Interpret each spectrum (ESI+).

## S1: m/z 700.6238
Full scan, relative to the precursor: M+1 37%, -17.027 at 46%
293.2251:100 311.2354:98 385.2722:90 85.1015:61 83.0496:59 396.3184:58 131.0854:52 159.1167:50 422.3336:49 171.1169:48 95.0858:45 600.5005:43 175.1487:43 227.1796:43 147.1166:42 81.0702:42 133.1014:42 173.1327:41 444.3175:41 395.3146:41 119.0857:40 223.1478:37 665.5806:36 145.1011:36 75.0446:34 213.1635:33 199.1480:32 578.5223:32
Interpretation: Best ion formula, uncertain: C45H82NO4+. This scan alone may not settle the call. Elutes at 820 s. Collision energy 25.
Peak formulas, by exact mass: 75.0446: C3H7O2+ | 81.0702: C6H9+ | 83.0496: C5H7O+ | 85.1015: C6H13+ | 95.0858: C7H11+ | 119.0857: C9H11+ | 131.0854: C10H11+ | 133.1014: C10H13+ | 145.1011: C11H13+ | 147.1166: C11H15+ | 159.1167: C12H15+ | 171.1169: C13H15+ | 173.1327: C13H17+ | 175.1487: C13H19+ | 199.1480: C15H19+ | 213.1635: C16H21+ | 223.1478: C17H19+ | 227.1796: C17H23+ | 600.5005: C38H66NO4+

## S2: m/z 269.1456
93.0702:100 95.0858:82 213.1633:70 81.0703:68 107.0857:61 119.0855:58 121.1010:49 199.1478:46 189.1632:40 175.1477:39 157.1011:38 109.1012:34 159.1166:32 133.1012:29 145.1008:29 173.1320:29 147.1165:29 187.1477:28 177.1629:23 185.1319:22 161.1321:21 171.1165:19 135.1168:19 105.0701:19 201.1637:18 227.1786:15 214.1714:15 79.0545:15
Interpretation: Fragments with one fitting formula: 109.1012 C8H13+, 95.0858 C7H11+, 81.0703 C6H9+. The spectrum may be mixed. Elutes at 818 s. Collision energy 25.

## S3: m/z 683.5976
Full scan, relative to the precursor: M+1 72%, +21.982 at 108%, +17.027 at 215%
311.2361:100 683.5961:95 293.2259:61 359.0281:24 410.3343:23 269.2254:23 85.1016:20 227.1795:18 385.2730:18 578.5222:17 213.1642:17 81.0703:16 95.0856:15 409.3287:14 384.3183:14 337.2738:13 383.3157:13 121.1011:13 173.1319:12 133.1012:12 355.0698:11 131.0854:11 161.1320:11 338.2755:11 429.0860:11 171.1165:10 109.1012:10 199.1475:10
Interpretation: Best ion formula, uncertain: C45H79O4+. Elutes at 821 s. Collision energy 25.
Peak formulas, by exact mass: 81.0703: C6H9+ | 85.1016: C6H13+ | 95.0856: C7H11+ | 109.1012: C8H13+ | 121.1011: C9H13+ | 131.0854: C10H11+ | 133.1012: C10H13+ | 161.1320: C12H17+ | 171.1165: C13H15+ | 173.1319: C13H17+ | 213.1642: C16H21+ | 227.1795: C17H23+ | 293.2259: C22H29+ | 337.2738: C21H37O3+ | 383.3157: C23H43O4+ | 385.2730: C25H37O3+ | 683.5961: precursor

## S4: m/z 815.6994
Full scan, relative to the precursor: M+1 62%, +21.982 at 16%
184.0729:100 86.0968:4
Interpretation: Likely formula C47H95N2O6P ([M+H]+, ion C47H96N2O6P+). Elutes at 821 s. Collision energy 25.
Peak formulas, by exact mass: 184.0729: C5H15NO4P+

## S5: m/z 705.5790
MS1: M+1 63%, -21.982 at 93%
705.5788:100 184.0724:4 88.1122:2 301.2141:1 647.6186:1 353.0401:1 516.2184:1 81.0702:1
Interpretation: Fragments with one fitting formula: 88.1122 C5H14N+, 81.0702 C6H9+. Elutes at 820 s. Collision energy 25.

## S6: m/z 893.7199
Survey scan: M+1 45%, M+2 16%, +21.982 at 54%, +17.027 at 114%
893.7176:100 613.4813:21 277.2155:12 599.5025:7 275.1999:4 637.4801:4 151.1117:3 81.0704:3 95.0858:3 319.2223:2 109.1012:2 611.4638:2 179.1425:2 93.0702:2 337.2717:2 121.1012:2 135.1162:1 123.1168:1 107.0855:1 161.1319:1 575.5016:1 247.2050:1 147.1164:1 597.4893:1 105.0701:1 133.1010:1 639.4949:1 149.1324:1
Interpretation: Best ion formula, uncertain: C55H98NaO7+. Elutes at 821 s. Collision energy 25.
Peak formulas, by exact mass: 81.0704: C6H9+ | 93.0702: C7H9+ | 95.0858: C7H11+ | 105.0701: C8H9+ | 107.0855: C8H11+ | 109.1012: C8H13+ | 121.1012: C9H13+ | 123.1168: C9H15+ | 133.1010: C10H13+ | 135.1162: C10H15+ | 147.1164: C11H15+ | 149.1324: C11H17+ | 151.1117: C10H15O+ | 161.1319: C12H17+ | 179.1425: C12H19O+ | 277.2155: C16H30NaO2+ | 337.2717: C19H38NaO3+ | 575.5016: C35H68NaO4+ | 611.4638: C37H64NaO5+ | 637.4801: C39H66NaO5+ | 639.4949: C39H68NaO5+ | 893.7176: precursor

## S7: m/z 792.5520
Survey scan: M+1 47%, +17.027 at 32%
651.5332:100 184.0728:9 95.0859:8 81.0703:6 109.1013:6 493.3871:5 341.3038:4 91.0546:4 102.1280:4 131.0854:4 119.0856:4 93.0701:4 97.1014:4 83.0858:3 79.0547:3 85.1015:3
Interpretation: Ion formula C45H79NO8P+; adduct and structure open. Elutes at 823 s. Collision energy 25.

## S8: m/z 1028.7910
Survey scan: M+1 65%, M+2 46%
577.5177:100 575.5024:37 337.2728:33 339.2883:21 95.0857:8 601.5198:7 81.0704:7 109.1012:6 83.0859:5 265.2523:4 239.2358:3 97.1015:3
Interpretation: Fragments with one fitting formula: 109.1012 C8H13+, 95.0857 C7H11+, 81.0704 C6H9+. Elutes at 820 s. Collision energy 25.

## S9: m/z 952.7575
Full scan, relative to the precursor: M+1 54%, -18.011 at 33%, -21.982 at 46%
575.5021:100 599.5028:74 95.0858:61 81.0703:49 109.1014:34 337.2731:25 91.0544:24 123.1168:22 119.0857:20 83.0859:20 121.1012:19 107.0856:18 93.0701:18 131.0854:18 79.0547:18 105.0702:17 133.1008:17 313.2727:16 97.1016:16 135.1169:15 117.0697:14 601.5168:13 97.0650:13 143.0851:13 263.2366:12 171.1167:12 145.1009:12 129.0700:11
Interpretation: Best ion formula, uncertain: C57H103NNaO8+. Another ion of the same compound would help confirm this. Elutes at 822 s. Collision energy 25.
Peak formulas, by exact mass: 79.0547: C6H7+ | 81.0703: C6H9+ | 83.0859: C6H11+ | 91.0544: C7H7+ | 93.0701: C7H9+ | 95.0858: C7H11+ | 97.0650: C6H9O+ | 97.1016: C7H13+ | 105.0702: C8H9+ | 107.0856: C8H11+ | 109.1014: C8H13+ | 117.0697: C9H9+ | 119.0857: C9H11+ | 121.1012: C9H13+ | 123.1168: C9H15+ | 129.0700: C10H9+ | 131.0854: C10H11+ | 133.1008: C10H13+ | 135.1169: C10H15+ | 143.0851: C11H11+ | 145.1009: C11H13+ | 171.1167: C13H15+ | 263.2366: C18H31O+ | 601.5168: C37H70NaO4+

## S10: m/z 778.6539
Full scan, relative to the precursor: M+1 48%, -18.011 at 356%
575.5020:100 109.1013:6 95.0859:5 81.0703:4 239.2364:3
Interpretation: Best ion formula, uncertain: C47H88NO7+. Another ion of the same compound would help confirm this. Elutes at 819 s. Collision energy 25.

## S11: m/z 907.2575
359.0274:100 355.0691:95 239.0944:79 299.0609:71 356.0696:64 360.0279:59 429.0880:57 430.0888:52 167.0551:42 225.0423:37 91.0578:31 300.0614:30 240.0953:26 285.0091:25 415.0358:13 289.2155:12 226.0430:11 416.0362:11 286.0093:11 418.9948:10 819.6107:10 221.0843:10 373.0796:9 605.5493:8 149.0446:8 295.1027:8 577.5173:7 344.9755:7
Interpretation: Reads as siloxane background ion. Elutes at 818 s. Collision energy 25.

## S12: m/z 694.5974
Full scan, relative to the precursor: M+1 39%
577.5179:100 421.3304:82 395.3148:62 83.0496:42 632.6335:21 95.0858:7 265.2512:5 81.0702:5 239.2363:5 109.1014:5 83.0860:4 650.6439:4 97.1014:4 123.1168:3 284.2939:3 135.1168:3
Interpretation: Best ion formula, uncertain: C42H80NO6+. Elutes at 819 s. Collision energy 25.
Peak formulas, by exact mass: 81.0702: C6H9+ | 83.0496: C5H7O+ | 83.0860: C6H11+ | 95.0858: C7H11+ | 97.1014: C7H13+ | 109.1014: C8H13+ | 395.3148: C24H43O4+ | 421.3304: C26H45O4+ | 577.5179: C37H69O4+

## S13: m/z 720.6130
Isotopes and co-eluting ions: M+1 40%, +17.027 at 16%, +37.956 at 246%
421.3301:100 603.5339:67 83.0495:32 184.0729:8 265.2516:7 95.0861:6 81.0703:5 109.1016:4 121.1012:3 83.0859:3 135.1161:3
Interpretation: Ion formula C44H82NO6+; adduct and structure open. Elutes at 824 s. Collision energy 25.

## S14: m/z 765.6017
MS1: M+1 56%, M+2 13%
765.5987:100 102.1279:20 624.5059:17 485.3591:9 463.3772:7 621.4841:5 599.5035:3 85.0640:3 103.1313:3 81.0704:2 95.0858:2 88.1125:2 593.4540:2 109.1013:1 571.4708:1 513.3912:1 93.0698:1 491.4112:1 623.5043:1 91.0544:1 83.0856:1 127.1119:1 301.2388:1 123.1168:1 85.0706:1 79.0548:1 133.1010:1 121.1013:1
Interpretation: Best ion formula, uncertain: C47H82NaO6+. Another ion of the same compound would help confirm this. Elutes at 821 s. Collision energy 25.

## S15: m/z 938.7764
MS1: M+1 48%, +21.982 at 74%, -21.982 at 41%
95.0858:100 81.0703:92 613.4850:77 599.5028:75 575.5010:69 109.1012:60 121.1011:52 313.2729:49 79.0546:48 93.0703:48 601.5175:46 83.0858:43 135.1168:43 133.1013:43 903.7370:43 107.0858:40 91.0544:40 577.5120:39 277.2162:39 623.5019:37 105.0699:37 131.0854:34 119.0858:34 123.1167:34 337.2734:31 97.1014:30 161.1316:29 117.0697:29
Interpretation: Fragments with one fitting formula: 135.1168 C10H15+, 133.1013 C10H13+, 131.0854 C10H11+, 123.1167 C9H15+, 121.1011 C9H13+, 119.0858 C9H11+, 117.0697 C9H9+, 109.1012 C8H13+, 107.0858 C8H11+, 105.0699 C8H9+, 97.1014 C7H13+, 95.0858 C7H11+, 93.0703 C7H9+, 91.0544 C7H7+, 83.0858 C6H11+, 81.0703 C6H9+, 79.0546 C6H7+. Elutes at 824 s. Collision energy 25.

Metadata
MS platform: Thermo Q Exactive Plus Orbitrap
Study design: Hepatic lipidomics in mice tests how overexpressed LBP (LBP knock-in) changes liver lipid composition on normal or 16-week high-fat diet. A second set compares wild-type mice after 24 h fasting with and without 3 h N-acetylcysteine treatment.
Run type: pooled QC
Method: positive mode, reversed phase C18
This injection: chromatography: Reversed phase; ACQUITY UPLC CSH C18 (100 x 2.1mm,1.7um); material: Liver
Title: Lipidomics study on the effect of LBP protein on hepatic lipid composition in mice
